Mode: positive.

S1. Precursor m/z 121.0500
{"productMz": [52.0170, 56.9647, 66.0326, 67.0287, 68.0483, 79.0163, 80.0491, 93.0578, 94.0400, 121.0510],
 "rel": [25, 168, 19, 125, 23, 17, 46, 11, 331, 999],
 "assignment": ["", "", "", "C3H3N2+ (C2H2N2 lost)", "", "", "", "", "C4H4N3+ (HCN lost)", "C5H5N4+ (precursor)"]}
Result: [M+H]+ of C5H4N4, probably Purine, c1ncc2nc[nH]c2n1. Eluted at 12.9 min.
Chance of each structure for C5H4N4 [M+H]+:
- Purine, c1ncc2nc[nH]c2n1: 0.70
- 2,4,7,8-tetrazabicyclo[4.2.1]nona-1(8),2,4,6(9)-tetraene, C1=NC=Nc2cc1[nH]n2: 0.03
- other: 0.27

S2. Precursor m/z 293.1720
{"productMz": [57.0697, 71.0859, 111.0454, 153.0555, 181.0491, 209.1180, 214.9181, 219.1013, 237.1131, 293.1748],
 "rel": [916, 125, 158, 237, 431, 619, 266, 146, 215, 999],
 "assignment": ["C4H9+", "C5H11+", "", "C8H9O3+", "C9H9O4+", "C12H17O3+ (C5H8O lost)", "", "C13H15O3+ (C4H10O lost)", "C13H17O4+ (C4H8 lost)", "C17H25O4+ (precursor)"]}
Result: Tentative composition C17H25O4+. A better scan would help confirm this. Eluted at 12.5 min.

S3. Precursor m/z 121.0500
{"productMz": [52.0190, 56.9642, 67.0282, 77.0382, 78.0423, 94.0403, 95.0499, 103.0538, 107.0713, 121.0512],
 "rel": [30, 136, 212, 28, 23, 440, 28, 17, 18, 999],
 "assignment": ["C3H2N+ (C2H3N3 lost)", "", "C3H3N2+ (C2H2N2 lost)", "", "", "C4H4N3+ (HCN lost)", "", "", "", "C5H5N4+ (precursor)"]}
Result: Likely formula C5H4N4 ([M+H]+, ion C5H5N4+). The call may need more than this one scan. Eluted at 12.4 min.
Chance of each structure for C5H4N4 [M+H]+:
- Purine, c1ncc2nc[nH]c2n1: 0.51
- other: 0.49

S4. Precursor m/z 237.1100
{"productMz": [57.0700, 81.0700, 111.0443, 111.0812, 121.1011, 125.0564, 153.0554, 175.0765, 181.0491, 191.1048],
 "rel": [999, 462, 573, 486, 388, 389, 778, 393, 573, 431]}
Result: Losses from the precursor: C4H8 to 181.0491. Low-mass fragments fit 121.1011 C9H13+, 111.0812 C7H11O+, 111.0443 C6H7O2+, 81.0700 C6H9+, 57.0700 C4H9+. No formula scored well. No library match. Eluted at 12.5 min.

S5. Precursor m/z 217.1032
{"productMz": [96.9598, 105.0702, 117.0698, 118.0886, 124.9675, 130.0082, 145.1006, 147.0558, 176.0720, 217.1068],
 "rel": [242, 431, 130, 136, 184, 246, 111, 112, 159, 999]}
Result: Low-mass fragments fit 145.1006 C11H13+, 117.0698 C9H9+, 105.0702 C8H9+. No formula scored well. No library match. Eluted at 12.8 min.

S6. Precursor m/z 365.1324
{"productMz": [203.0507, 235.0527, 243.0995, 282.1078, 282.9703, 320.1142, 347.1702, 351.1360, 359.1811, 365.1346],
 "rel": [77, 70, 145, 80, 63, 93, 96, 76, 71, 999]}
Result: Tentative composition C20H22NaO5+. Eluted at 12.5 min.

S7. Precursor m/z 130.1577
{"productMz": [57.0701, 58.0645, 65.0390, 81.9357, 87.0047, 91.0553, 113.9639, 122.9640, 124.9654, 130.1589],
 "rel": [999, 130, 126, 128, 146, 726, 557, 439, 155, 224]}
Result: Tentative composition C8H20N+. Much of the strong signal is not assigned to this ion. Eluted at 12.8 min.

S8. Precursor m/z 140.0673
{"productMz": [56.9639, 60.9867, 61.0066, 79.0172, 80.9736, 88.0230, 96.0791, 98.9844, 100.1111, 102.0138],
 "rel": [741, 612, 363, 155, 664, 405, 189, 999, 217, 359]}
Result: Tentative composition C5H11NNaO2+. The call may need more than this one scan. Much of the strong signal is not assigned to this ion. Eluted at 12.8 min.

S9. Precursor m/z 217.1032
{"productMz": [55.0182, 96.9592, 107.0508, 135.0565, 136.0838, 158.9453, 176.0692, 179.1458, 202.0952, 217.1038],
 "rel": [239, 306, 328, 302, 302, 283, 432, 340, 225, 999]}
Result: No formula scored well. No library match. Eluted at 12.7 min.

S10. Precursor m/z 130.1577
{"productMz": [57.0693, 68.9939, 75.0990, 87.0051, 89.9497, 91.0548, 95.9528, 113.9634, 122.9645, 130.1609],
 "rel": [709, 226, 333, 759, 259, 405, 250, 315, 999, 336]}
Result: Tentative composition C8H20N+. Much of the strong signal is not assigned to this ion. Eluted at 12.2 min.

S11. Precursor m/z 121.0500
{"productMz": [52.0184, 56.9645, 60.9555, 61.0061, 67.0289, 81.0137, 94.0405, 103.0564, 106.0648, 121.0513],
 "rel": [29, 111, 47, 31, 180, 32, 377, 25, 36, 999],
 "assignment": ["C3H2N+ (C2H3N3 lost)", "", "", "", "C3H3N2+ (C2H2N2 lost)", "", "C4H4N3+ (HCN lost)", "", "", "C5H5N4+ (precursor)"]}
Result: [M+H]+ of C5H4N4; best candidate, uncertain: Purine, c1ncc2nc[nH]c2n1. Eluted at 12.4 min.
Chance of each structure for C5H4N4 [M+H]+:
- Purine, c1ncc2nc[nH]c2n1: 0.69
- 2,4,7,8-tetrazabicyclo[4.2.1]nona-1(8),2,4,6(9)-tetraene, C1=NC=Nc2cc1[nH]n2: 0.03
- other: 0.28

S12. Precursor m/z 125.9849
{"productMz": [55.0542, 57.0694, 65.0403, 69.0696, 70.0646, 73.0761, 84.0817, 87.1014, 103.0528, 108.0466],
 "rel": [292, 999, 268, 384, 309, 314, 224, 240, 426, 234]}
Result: No formula scored well. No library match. Eluted at 12.6 min.

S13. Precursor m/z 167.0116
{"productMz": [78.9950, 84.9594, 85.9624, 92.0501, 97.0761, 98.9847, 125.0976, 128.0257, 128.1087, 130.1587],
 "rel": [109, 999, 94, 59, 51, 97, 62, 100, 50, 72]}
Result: No formula scored well. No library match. Eluted at 12.4 min.

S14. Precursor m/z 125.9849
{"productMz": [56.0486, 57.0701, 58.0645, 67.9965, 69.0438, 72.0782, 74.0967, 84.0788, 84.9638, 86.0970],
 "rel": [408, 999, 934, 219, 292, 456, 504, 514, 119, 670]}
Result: No formula scored well. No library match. Eluted at 12.7 min.

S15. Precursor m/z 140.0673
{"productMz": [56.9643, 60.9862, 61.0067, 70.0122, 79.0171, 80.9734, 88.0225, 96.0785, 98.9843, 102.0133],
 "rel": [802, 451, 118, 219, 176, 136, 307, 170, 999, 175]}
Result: Losses from the precursor: CO2 to 96.0785. No formula scored well. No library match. Eluted at 12.2 min.

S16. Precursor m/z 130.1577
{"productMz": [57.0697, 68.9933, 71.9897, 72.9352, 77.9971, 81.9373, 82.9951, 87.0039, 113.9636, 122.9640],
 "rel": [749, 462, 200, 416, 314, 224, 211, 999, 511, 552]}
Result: Tentative composition C8H20N+. Much of the strong signal is not assigned to this ion. Eluted at 12.6 min.

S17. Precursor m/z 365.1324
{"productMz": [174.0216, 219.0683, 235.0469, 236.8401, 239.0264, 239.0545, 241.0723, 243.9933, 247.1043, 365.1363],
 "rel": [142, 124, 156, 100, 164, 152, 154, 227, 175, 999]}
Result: No formula scored well. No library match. Eluted at 12.1 min.

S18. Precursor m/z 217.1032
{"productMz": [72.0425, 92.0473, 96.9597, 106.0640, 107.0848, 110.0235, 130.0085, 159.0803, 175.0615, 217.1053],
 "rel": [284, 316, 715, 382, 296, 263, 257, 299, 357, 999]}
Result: Low-mass fragments fit 107.0848 C8H11+. No formula scored well. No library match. Eluted at 12.8 min.

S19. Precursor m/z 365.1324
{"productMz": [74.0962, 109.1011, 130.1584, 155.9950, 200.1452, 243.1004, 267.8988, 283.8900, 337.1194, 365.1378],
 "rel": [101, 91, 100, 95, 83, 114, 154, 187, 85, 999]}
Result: Low-mass fragments fit 130.1584 C8H20N+, 109.1011 C8H13+, 74.0962 C4H12N+. No formula scored well. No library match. Eluted at 12.5 min.

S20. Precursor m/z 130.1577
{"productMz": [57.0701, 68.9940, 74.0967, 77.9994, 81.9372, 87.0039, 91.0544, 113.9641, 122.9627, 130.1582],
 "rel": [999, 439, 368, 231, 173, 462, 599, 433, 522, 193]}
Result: Tentative composition C8H20N+. Much of the strong signal is not assigned to this ion. Eluted at 12.2 min.

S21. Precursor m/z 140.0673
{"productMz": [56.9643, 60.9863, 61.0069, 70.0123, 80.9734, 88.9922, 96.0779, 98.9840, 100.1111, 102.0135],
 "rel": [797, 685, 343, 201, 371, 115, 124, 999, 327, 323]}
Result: Losses from the precursor: CO2 to 96.0779. No formula scored well. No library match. Eluted at 12.8 min.

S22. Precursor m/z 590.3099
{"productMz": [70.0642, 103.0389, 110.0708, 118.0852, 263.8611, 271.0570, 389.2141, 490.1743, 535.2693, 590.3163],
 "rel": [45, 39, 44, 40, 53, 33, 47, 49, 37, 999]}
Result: Low-mass fragments fit 110.0708 C5H8N3+, 103.0389 C4H7O3+. No formula scored well. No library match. Eluted at 12.2 min.

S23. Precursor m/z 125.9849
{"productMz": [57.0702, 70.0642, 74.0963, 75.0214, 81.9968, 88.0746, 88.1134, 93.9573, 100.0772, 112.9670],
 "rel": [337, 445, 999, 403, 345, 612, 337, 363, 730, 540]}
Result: Losses from the precursor: CO2 to 81.9968. No formula scored well. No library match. Eluted at 12.6 min.

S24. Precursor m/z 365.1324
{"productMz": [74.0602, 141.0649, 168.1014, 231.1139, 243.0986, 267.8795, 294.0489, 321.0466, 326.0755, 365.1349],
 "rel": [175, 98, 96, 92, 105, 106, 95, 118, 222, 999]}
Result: Low-mass fragments fit 74.0602 C3H8NO+. No formula scored well. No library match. Eluted at 12.6 min.

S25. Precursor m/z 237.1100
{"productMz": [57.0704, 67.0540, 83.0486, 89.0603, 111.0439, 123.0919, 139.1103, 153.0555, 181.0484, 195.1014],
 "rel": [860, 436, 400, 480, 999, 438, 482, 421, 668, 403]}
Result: Losses from the precursor: C2H2O to 195.1014, C4H8 to 181.0484. Low-mass fragments fit 89.0603 C4H9O2+, 67.0540 C5H7+, 57.0704 C4H9+. No formula scored well. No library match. Eluted at 12.8 min.

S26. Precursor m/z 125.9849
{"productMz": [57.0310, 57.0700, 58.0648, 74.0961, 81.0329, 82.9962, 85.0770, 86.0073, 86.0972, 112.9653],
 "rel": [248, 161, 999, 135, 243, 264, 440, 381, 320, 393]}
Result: No formula scored well. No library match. Eluted at 12.2 min.

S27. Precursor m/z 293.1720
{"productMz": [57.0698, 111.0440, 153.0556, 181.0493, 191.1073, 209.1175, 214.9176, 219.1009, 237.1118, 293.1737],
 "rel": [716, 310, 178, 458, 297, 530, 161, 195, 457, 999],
 "assignment": ["C4H9+", "C6H7O2+", "C8H9O3+", "C9H9O4+", "C12H15O2+", "C12H17O3+ (C5H8O lost)", "", "C13H15O3+ (C4H10O lost)", "C13H17O4+ (C4H8 lost)", "C17H25O4+ (precursor)"]}
Result: Tentative composition C17H25O4+. A better scan would help confirm this. Eluted at 12.4 min.

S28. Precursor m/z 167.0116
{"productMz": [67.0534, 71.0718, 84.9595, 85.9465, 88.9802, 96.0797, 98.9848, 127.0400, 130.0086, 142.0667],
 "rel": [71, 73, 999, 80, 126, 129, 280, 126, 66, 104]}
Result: No formula scored well. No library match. Eluted at 12.3 min.

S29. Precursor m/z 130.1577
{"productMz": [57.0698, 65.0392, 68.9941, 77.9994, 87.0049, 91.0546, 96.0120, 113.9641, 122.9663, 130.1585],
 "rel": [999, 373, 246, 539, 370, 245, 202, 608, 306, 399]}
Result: Tentative composition C8H20N+. Much of the strong signal is not assigned to this ion. Eluted at 12.7 min.

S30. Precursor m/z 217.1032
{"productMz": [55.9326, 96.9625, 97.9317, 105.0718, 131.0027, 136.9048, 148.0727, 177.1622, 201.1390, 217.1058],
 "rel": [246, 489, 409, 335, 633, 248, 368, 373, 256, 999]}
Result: No formula scored well. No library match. Eluted at 12.7 min.

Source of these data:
Organism: Streptomyces sp.
Preparation in this study: Extracts of broth and mycelium from cultures in medium A and GYM, some with XAD resin; Agilent 6550 Q-TOF LC-MS; data converted to mzXML.
Extract: XAD resin adsorption
Medium: GYM
Material: culture broth
Strain: CBMAI 2043
Study: Endophytic Streptomyces sp. CBMAI 2043
